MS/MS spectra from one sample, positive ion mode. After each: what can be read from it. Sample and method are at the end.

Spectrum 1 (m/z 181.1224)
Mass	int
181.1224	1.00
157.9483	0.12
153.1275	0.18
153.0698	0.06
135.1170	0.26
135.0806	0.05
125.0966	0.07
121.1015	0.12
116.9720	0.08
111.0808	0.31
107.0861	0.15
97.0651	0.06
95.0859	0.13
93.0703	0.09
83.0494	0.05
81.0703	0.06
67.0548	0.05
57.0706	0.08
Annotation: Ion C11H17O2+, likely [M+H]+ of C11H16O2; structure open. Estimated probability 0.85. Eluted at 8.8 min.
Annotated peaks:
- 57.0706 C4H9+ (loss of C7H8O2)
- 67.0548 C5H7+ (loss of C6H10O2)
- 81.0703 C6H9+ (loss of C5H8O2)
- 83.0494 C5H7O+ (loss of C6H10O)
- 93.0703 C7H9+ (loss of C4H8O2)
- 95.0859 C7H11+ (loss of C4H6O2)
- 97.0651 C6H9O+ (loss of C5H8O)
- 107.0861 C8H11+ (loss of C3H6O2)
- 111.0808 C7H11O+ (loss of C4H6O)
- 121.1015 C9H13+ (loss of C2H4O2)
- 125.0966 C8H13O+ (loss of C3H4O)
- 135.0806 C9H11O+ (loss of C2H6O)
- 135.1170 C10H15+ (loss of CH2O2)
- 153.1275 C10H17O+ (loss of CO)
- 181.1224 precursor

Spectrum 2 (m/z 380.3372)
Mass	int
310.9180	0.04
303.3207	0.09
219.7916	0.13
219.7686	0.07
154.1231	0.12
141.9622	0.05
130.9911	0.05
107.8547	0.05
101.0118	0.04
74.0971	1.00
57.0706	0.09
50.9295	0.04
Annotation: Low-mass fragments fit 154.1231 C9H16NO+, 74.0971 C4H12N+. Eluted at 9.0 min.

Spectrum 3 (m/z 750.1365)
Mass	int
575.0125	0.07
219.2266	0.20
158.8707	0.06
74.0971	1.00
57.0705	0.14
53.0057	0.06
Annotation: Low-mass fragments fit 74.0971 C4H12N+, 57.0705 C4H9+. Eluted at 9.0 min.

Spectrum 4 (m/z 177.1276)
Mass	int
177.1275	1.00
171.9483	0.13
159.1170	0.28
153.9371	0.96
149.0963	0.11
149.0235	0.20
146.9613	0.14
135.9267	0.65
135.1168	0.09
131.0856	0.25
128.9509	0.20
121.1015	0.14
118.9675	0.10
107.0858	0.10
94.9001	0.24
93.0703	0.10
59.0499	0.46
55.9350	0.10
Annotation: Ion C12H17O+, likely [M+H]+ of C12H16O; structure open. Much of the strong signal is not assigned to this ion. Eluted at 9.1 min.

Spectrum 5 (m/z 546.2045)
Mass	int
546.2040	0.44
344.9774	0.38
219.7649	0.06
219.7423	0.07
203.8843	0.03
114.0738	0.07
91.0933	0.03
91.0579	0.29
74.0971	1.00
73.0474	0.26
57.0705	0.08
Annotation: Low-mass fragments fit 74.0971 C4H12N+, 57.0705 C4H9+. Eluted at 9.1 min.

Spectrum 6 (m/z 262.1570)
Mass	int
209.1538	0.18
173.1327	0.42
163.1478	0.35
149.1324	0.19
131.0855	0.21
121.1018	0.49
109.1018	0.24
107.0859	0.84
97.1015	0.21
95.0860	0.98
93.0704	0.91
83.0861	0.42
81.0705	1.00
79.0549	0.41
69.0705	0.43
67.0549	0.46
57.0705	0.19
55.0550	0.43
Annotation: Low-mass fragments fit 173.1327 C13H17+, 121.1018 C9H13+, 109.1018 C8H13+, 107.0859 C8H11+, 97.1015 C7H13+, 95.0860 C7H11+, 93.0704 C7H9+, 83.0861 C6H11+, 81.0705 C6H9+, 79.0549 C6H7+, 69.0705 C5H9+, 67.0549 C5H7+, 57.0705 C4H9+. Eluted at 9.2 min.

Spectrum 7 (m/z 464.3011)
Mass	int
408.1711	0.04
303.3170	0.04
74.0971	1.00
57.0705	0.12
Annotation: Best ion formula, uncertain: C26H42NO6+. This scan alone may not settle the call. Estimated probability 0.80. Eluted at 9.2 min.
Possible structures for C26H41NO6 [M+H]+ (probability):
- CC(CC(=O)NC(CO)C(=O)O)C1CCC2C3C(O)CC4CC(=O)CCC4(C)C3CCC12C (in silico) 10%
- something else 90%
Annotated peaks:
- 57.0705 C4H9+
- 74.0971 C4H12N+

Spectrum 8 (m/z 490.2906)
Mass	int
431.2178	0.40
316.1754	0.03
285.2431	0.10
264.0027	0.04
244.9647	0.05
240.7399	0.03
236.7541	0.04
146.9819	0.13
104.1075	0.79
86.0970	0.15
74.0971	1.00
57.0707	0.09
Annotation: A weak lead: LPC 14:0, C22H46NO7P, [M+Na]+. Estimated probability 0.60. Eluted at 9.2 min.
Annotated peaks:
- 57.0707 C4H9+
- 74.0971 C4H12N+
- 86.0970 C5H12N+
- 104.1075 C5H14NO+
- 146.9819 C2H5NaO4P+
- 285.2431 C17H33O3+
- 431.2178 C19H37NaO7P+ (loss of C3H9N)

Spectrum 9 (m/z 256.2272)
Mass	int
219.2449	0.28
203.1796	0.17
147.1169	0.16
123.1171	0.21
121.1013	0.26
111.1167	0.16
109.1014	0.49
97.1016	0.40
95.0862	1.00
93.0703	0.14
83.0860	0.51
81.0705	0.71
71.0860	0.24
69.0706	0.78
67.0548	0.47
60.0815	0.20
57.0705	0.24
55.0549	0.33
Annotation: Ion C15H30NO2+, likely [M+NH4]+ of C15H26O2; structure open. Estimated probability 0.86. Eluted at 9.2 min.
Annotated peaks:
- 55.0549 C4H7+
- 57.0705 C4H9+ (loss of C11H21NO2)
- 67.0548 C5H7+ (loss of C10H23NO2)
- 69.0706 C5H9+ (loss of C10H21NO2)
- 71.0860 C5H11+ (loss of C10H19NO2)
- 81.0705 C6H9+ (loss of C9H21NO2)
- 83.0860 C6H11+ (loss of C9H19NO2)
- 93.0703 C7H9+ (loss of C8H21NO2)
- 95.0862 C7H11+ (loss of C8H19NO2)
- 97.1016 C7H13+ (loss of C8H17NO2)
- 109.1014 C8H13+ (loss of C7H17NO2)
- 111.1167 C8H15+ (loss of C7H15NO2)
- 121.1013 C9H13+ (loss of C6H17NO2)
- 123.1171 C9H15+ (loss of C6H15NO2)
- 203.1796 C15H23+ (loss of 2 H2O + NH3)

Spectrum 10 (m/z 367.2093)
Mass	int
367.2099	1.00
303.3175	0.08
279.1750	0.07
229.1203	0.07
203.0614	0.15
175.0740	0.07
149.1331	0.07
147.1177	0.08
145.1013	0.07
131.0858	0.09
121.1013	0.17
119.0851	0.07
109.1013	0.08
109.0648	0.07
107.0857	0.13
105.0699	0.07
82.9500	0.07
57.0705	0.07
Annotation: Best ion formula, uncertain: C18H32NaO6+. This scan alone may not settle the call. Estimated probability 0.71. Eluted at 9.2 min.
Annotated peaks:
- 57.0705 C4H9+
- 105.0699 C8H9+
- 107.0857 C8H11+
- 109.0648 C7H9O+
- 109.1013 C8H13+
- 119.0851 C9H11+
- 121.1013 C9H13+
- 131.0858 C10H11+
- 145.1013 C11H13+
- 147.1177 C11H15+
- 149.1331 C11H17+
- 175.0740 C9H12NaO2+ (loss of C9H20O4)
- 367.2099 precursor

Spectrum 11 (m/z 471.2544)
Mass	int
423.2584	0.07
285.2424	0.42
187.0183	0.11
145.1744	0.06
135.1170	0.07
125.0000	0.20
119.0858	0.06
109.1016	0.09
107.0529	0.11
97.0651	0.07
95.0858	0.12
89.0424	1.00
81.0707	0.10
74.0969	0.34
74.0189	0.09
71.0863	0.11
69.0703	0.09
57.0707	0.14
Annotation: Best ion formula, uncertain: C21H44O7PS+. Estimated probability 0.54. Eluted at 9.2 min.
Annotated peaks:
- 57.0707 C4H9+
- 69.0703 C5H9+
- 71.0863 C5H11+
- 81.0707 C6H9+
- 89.0424 C4H9S+
- 95.0858 C7H11+
- 97.0651 C6H9O+
- 107.0529 C4H11OS+
- 109.1016 C8H13+
- 119.0858 C9H11+
- 125.0000 C2H6O4P+
- 135.1170 C10H15+

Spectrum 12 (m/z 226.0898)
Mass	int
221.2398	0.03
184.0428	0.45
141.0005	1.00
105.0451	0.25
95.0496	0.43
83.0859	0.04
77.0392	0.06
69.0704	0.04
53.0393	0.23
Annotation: Ion C11H16NO2S+, likely [M+H]+ of C11H15NO2S; structure open. Likely class: Benzene and substituted derivatives. Estimated probability 0.90. Eluted at 9.3 min.
Possible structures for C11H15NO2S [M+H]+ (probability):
- N-pent-4-en-2-ylbenzenesulfonamide, C=CCC(C)NS(=O)(=O)c1ccccc1 19%
- something else 81%
Annotated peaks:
- 53.0393 C4H5+ (loss of C7H11NO2S)
- 77.0392 C6H5+ (loss of C5H11NO2S)
- 83.0859 C6H11+ (loss of C5H5NO2S)
- 95.0496 C6H7O+ (loss of C5H9NOS)
- 141.0005 C6H5O2S+ (loss of C5H11N)
- 184.0428 C8H10NO2S+ (loss of C3H6)

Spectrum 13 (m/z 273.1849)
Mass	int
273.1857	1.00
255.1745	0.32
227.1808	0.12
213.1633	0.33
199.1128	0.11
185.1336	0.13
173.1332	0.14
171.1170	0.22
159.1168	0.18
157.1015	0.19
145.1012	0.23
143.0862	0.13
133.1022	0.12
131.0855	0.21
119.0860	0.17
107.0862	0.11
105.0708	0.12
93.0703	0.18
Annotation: Ion formula C18H25O2+; adduct and structure open. Estimated probability 1.00. Eluted at 9.3 min.
Annotated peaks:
- 93.0703 C7H9+ (loss of C11H16O2)
- 105.0708 C8H9+ (loss of C10H16O2)
- 107.0862 C8H11+ (loss of C10H14O2)
- 119.0860 C9H11+ (loss of C9H14O2)
- 131.0855 C10H11+ (loss of C8H14O2)
- 133.1022 C10H13+ (loss of C8H12O2)
- 143.0862 C11H11+ (loss of C7H14O2)
- 145.1012 C11H13+ (loss of C7H12O2)
- 157.1015 C12H13+ (loss of C6H12O2)
- 159.1168 C12H15+ (loss of C6H10O2)
- 171.1170 C13H15+ (loss of C5H10O2)
- 173.1332 C13H17+ (loss of C5H8O2)
- 185.1336 C14H17+ (loss of C4H8O2)
- 199.1128 C14H15O+ (loss of C4H10O)
- 227.1808 C17H23+ (loss of CH2O2)
- 255.1745 C18H23O+ (loss of H2O)
- 273.1857 precursor

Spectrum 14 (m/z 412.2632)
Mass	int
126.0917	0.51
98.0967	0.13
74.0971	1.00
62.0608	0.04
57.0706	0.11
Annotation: Formula candidates: C21H38N3O3S+, score 0.50; C29H34NO+, score 0.50. Top candidate: [M+H]+ of C21H37N3O3S. If C21H38N3O3S+: peaks explained: 126.0917 C7H12NO+, 98.0967 C6H12N+, 74.0971 C4H12N+, 62.0608 C2H8NO+, 57.0706 C4H9+. Eluted at 9.3 min.

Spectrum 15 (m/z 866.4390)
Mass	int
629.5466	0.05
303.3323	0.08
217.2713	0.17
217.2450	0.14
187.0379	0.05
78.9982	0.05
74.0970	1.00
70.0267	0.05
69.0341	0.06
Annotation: Low-mass fragments fit 74.0970 C4H12N+, 69.0341 C4H5O+. Eluted at 9.3 min.

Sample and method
Source given for the study: environmental samples
Acquired on: Q Exactive HF
Preparation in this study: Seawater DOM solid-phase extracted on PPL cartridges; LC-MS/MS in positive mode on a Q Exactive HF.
Material: seawater dissolved organic matter
Method: LC-MS/MS positive mode, Q Exactive HF
Setting: incubation experiment E1
Extract: PPL solid-phase extraction
Study: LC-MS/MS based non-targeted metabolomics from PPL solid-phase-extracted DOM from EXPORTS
